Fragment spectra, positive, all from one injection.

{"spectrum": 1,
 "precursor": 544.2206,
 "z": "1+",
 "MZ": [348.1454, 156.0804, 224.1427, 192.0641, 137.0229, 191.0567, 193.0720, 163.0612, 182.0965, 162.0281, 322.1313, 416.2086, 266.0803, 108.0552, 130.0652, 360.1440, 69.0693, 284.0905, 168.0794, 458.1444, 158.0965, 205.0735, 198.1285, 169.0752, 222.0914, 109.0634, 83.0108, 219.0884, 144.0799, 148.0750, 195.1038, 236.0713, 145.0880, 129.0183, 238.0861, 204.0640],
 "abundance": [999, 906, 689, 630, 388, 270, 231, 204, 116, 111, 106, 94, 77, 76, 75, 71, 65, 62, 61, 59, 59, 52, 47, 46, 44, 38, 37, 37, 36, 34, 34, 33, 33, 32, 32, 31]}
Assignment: By mass alone: 158.0965 C11H12N+, 156.0804 C11H10N+, 130.0652 C9H8N+, 69.0693 C5H9+. RT = 4.0 min

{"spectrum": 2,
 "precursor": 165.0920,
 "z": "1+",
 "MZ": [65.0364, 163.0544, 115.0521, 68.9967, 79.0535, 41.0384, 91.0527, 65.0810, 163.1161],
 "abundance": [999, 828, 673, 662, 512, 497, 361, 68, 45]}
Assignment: Main product ions: 79.0535 C6H7+, 68.9967 C3HO2+, 41.0384 C3H5+. Composition C10H13O2+; not identified further. Much of the strong signal is not assigned to this ion. RT = 4.0 min

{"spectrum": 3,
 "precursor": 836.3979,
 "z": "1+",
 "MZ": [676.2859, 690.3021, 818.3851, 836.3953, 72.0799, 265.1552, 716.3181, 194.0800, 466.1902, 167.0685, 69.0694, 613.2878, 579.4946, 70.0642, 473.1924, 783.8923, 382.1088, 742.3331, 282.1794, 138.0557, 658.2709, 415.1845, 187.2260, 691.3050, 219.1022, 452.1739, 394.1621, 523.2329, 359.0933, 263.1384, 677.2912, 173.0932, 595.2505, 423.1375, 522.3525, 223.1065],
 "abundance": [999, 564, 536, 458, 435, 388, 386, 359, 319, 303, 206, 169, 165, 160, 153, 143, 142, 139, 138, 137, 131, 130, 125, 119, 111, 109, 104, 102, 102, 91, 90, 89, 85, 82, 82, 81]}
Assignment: By mass alone: 138.0557 C7H8NO2+, 72.0799 C4H10N+, 70.0642 C4H8N+, 69.0694 C5H9+. RT = 4.0 min

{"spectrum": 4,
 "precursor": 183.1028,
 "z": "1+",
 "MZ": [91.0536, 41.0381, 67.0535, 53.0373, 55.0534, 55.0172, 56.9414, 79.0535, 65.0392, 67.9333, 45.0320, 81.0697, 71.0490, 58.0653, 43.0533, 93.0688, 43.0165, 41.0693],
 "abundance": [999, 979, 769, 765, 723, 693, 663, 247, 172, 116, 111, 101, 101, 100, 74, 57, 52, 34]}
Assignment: Assigned ions: 91.0536 C7H7+, 67.0535 C5H7+, 55.0534 C4H7+, 55.0172 C3H3O+, 53.0373 C4H5+, 41.0381 C3H5+. C10H15O3+; most likely C10H14O3 as [M+H]+. No structure assigned. Confidence 0.84. RT = 4.0 min

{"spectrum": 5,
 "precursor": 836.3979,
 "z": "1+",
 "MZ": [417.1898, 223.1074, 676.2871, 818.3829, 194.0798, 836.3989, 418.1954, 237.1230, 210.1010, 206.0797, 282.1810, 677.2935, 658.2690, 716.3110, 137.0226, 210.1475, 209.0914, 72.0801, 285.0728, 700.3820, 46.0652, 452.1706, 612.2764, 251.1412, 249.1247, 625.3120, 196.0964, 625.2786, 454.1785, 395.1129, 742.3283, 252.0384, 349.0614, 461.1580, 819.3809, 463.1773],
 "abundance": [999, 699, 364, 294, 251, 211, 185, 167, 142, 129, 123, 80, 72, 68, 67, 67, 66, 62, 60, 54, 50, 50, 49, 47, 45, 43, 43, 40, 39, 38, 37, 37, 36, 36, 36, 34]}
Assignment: Losses from the precursor: H2O to 818.3829. By mass alone: 72.0801 C4H10N+. RT = 4.3 min

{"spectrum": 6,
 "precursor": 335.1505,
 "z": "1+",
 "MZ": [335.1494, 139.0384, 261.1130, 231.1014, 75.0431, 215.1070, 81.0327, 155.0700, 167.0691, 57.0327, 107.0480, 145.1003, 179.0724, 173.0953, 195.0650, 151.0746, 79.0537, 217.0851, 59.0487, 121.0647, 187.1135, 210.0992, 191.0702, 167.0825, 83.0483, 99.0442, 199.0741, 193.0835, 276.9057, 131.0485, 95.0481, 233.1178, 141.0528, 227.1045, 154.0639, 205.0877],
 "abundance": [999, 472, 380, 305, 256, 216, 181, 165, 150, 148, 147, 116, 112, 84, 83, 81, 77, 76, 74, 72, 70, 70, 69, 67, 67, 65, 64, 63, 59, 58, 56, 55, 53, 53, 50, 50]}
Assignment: Losses from the precursor: C6H10O5 to 173.0953. Peaks explained: 261.1130 C15H17O4+, 139.0384 C7H7O3+. [M+H]+ of C18H22O6; a weak lead is Asteltoxin G, COc1cc(=O)oc(C=CC=CC=CC2OCC(C)(O)C2O)c1C or something close to it. Confidence 0.51. RT = 4.3 min.
Chance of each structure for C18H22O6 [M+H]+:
Asteltoxin G, COc1cc(=O)oc(C=CC=CC=CC2OCC(C)(O)C2O)c1C (0.40)
COc1cc(C=CC=CC=CC2OCC(C)(O)C2O)oc(=O)c1C (in silico) (0.03)
not listed (0.57)

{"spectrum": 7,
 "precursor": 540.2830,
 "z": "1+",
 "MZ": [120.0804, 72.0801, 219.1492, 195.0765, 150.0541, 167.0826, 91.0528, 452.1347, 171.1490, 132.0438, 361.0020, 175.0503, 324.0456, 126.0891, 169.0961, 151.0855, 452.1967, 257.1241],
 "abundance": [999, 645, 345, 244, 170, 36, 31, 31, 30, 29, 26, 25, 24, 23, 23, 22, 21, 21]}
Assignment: By mass alone: 120.0804 C8H10N+, 72.0801 C4H10N+. RT = 4.0 min

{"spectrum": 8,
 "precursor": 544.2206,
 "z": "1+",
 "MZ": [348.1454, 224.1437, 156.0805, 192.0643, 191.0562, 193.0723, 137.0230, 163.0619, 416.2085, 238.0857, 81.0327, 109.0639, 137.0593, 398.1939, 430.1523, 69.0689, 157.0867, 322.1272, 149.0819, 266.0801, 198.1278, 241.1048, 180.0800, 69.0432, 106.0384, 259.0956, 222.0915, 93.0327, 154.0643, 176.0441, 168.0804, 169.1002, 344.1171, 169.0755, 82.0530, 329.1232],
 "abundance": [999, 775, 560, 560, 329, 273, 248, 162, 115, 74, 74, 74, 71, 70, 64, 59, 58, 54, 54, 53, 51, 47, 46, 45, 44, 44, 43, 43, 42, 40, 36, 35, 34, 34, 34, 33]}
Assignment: By mass alone: 156.0805 C11H10N+, 69.0689 C5H9+. Ranked ion formulas (unconfirmed): C28H34NO10+ (91% of fragment height). RT = 4.1 min

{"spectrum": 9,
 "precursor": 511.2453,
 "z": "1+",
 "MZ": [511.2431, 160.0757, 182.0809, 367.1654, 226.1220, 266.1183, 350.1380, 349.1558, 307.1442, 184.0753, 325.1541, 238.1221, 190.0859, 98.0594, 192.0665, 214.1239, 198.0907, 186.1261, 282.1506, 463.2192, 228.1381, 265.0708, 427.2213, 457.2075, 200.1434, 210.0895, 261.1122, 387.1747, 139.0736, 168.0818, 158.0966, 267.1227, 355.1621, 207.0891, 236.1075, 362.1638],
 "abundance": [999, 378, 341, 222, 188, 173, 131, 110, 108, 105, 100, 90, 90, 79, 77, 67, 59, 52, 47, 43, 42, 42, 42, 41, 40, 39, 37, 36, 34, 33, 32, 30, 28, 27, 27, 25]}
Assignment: Losses from the precursor: 3 H2O to 457.2075. By mass alone: 158.0966 C11H12N+. Ranked ion formulas (unconfirmed): C28H35N2O7+ (93% of fragment height). RT = 4.1 min

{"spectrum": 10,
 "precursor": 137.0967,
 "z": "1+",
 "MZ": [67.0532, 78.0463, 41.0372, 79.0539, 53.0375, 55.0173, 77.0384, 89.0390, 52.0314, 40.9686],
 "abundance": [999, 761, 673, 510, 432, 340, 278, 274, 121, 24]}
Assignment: Assigned ions: 79.0539 C6H7+, 67.0532 C5H7+, 55.0173 C3H3O+, 53.0375 C4H5+. Tentatively nonatrienal, CCC=CC=CC=CC=O (C9H12O, [M+H]+). Confidence 0.54. RT = 4.0 min.
Chance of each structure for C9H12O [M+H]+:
nonatrienal, CCC=CC=CC=CC=O (0.54)
not listed (0.46)

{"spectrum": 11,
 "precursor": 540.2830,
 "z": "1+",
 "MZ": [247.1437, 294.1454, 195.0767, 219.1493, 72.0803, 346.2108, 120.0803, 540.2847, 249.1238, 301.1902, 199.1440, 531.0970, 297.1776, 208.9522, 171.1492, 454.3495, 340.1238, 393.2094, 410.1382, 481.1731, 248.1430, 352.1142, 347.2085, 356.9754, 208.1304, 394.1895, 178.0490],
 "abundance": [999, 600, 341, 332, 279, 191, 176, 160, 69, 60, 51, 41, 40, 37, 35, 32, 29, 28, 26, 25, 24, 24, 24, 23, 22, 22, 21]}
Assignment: Assigned ions: 247.1437 C14H19N2O2+, 219.1493 C13H19N2O+, 195.0767 C9H11N2O3+, 72.0803 C4H10N+. Ion formula probably C28H38N5O6+. Confidence 0.57. RT = 4.0 min

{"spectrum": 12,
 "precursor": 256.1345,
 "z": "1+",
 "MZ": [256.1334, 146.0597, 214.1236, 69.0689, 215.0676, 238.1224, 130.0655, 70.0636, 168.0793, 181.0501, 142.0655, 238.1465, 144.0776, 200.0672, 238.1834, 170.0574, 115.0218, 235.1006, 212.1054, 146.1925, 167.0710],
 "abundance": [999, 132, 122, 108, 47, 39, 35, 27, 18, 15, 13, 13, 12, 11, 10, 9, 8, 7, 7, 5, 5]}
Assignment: Losses from the precursor: H2O to 238.1224. C16H18NO2+; most likely C16H17NO2 as [M+H]+. No structure assigned. A better scan would help confirm this. Confidence 0.71. RT = 4.3 min

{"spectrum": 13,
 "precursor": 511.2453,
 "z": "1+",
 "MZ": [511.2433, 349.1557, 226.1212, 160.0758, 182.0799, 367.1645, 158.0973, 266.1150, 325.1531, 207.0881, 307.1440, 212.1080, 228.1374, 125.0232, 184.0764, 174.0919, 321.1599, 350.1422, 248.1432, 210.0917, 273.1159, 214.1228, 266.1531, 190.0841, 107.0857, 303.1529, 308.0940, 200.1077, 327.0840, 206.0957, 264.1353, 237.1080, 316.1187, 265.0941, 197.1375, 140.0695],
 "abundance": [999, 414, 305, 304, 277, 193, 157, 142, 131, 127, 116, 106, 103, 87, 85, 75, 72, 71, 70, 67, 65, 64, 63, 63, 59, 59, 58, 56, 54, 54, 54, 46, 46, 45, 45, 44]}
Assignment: By mass alone: 107.0857 C8H11+. RT = 4.2 min

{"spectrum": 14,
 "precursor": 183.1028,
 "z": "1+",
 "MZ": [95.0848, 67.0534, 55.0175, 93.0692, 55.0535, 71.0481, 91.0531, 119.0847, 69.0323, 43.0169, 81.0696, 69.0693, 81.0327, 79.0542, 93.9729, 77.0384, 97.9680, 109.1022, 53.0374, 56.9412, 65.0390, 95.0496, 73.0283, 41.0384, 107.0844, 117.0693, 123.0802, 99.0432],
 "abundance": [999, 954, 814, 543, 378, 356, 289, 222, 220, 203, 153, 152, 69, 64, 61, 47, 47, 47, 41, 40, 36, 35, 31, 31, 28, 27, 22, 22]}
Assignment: Losses from the precursor: CH2O2 + H2O to 119.0847. Fragments: 95.0848 C7H11+, 67.0534 C5H7+. C10H15O3+; most likely C10H14O3 as [M+H]+. No structure assigned. Confidence 0.87. RT = 4.0 min

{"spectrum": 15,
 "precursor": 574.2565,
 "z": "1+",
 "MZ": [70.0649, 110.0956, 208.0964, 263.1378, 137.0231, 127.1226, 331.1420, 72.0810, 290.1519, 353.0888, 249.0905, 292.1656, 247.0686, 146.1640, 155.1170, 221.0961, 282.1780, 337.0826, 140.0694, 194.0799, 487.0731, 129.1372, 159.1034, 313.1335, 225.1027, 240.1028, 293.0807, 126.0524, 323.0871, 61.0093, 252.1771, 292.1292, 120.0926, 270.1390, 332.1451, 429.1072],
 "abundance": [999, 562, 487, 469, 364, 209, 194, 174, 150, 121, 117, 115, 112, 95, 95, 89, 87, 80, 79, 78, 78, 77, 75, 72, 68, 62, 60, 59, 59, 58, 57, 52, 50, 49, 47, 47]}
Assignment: By mass alone: 146.1640 C7H20N3+, 129.1372 C7H17N2+, 127.1226 C7H15N2+, 110.0956 C7H12N+, 72.0810 C4H10N+, 70.0649 C4H8N+. Ranked ion formulas (unconfirmed): C32H36N3O7+ (100% of fragment height). RT = 4.2 min

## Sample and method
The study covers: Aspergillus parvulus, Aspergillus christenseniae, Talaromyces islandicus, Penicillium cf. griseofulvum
Mass spectrometer: 6545 Q-TOF LC/MS
Study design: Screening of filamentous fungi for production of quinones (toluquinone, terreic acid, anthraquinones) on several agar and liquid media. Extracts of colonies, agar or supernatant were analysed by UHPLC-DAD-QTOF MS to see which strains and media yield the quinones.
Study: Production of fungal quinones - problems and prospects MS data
Keywords: Penicillium, quinones, toluquinone, terreic acid, anthraquinones
Accession: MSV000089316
